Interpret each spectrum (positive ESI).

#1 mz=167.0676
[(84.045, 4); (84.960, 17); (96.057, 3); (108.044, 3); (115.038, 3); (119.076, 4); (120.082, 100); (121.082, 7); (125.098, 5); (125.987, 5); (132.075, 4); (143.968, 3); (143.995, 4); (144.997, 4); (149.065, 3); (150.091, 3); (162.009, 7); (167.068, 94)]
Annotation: Likely inorganic or metal-containing ion. This scan alone may not settle the call. Estimated probability 0.72. RT 34 s.

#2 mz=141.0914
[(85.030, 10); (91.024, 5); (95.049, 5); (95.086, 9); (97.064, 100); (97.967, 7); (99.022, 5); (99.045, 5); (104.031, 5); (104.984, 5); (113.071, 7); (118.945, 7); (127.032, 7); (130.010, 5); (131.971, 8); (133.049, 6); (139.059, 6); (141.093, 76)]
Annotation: Neutral losses: C4H8 to 85.030. By mass alone: 113.071 C5H9N2O+, 95.086 C7H11+. Formula candidates: C8H13O2+, score 0.38. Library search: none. RT 43 s.

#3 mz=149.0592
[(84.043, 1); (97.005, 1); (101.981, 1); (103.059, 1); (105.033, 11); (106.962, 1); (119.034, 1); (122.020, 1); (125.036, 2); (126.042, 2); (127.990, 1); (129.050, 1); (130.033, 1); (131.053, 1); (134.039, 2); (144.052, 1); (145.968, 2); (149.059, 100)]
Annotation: C9H9O2+; most likely C9H8O2 as [M+H]+. No structure assigned. RT 33 s.

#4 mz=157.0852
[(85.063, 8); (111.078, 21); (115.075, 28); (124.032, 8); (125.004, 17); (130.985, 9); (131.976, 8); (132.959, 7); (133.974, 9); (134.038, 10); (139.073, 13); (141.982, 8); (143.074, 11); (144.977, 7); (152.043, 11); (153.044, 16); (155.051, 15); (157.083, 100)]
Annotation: Neutral losses: C2H2O to 115.075, CH2O2 to 111.078. No formula scored well. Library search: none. RT 32 s.

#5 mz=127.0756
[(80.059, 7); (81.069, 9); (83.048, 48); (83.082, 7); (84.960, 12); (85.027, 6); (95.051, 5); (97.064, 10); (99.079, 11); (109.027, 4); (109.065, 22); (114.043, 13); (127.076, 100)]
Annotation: C7H11O2+; most likely C7H10O2 as [M+H]+. No structure assigned. Estimated probability 0.73. RT 37 s.
Fragment ions: 81.069 = C6H9+ (loss of CH2O2); 83.048 = C5H7O+ (loss of C2H4O); 97.064 = C6H9O+ (loss of CH2O); 109.065 = C7H9O+ (loss of H2O); 127.076 = C7H11O2+ precursor

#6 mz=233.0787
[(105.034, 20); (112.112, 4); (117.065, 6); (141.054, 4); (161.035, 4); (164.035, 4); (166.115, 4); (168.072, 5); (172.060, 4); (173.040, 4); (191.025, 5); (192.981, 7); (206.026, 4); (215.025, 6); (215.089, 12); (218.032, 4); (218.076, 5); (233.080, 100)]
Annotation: By mass alone: 117.065 C4H9N2O2+. No formula scored well. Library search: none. RT 31 s.

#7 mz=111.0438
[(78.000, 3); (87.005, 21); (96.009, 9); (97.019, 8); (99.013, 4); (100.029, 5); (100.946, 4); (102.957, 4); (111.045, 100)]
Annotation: C6H7O2+; most likely C6H6O2 as [M+H]+. No structure assigned. RT 39 s.

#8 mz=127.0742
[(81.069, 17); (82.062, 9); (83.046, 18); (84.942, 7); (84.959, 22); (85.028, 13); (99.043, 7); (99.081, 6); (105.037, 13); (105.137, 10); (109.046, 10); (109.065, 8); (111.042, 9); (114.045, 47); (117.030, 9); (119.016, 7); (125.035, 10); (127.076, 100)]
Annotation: Neutral losses: C2H4 to 99.043, C3H6 to 85.028, CH2O2 to 81.069. By mass alone: 109.065 C7H9O+, 99.081 C6H11O+, 85.028 C4H5O2+. No formula scored well. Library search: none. RT 39 s.

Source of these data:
Species: Homo sapiens
MS platform: maXis
Material: feces
Project: Danone fermentation study
Accession: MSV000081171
